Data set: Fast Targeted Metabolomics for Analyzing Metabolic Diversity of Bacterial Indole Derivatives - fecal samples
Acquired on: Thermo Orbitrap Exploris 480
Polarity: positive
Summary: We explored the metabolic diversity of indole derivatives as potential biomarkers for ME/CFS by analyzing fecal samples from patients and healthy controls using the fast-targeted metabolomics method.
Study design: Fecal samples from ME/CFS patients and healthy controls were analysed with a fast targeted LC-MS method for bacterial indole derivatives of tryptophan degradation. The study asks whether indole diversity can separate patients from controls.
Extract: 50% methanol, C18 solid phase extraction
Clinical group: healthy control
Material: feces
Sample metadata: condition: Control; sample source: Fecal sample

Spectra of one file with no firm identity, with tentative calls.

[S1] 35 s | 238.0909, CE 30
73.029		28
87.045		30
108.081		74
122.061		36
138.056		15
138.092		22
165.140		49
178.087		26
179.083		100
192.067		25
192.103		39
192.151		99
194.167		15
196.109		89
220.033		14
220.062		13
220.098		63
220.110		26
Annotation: Small ions: 138.092 C8H12NO+, 138.056 C7H8NO2+, 122.061 C7H8NO+, 108.081 C7H10N+, 87.045 C4H7O2+, 73.029 C3H5O2+.

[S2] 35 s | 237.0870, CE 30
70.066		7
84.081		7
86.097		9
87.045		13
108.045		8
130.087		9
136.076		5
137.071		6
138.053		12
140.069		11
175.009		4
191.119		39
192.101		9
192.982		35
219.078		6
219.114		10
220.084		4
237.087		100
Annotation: Tentative composition C11H13N2O4+. The call may need more than this one scan.

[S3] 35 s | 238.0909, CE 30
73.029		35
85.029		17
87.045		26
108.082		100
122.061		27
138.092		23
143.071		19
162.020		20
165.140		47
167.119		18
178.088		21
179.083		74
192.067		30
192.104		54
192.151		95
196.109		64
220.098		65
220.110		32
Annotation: Small ions: 138.092 C8H12NO+, 122.061 C7H8NO+, 108.082 C7H10N+, 87.045 C4H7O2+, 85.029 C4H5O2+, 73.029 C3H5O2+.
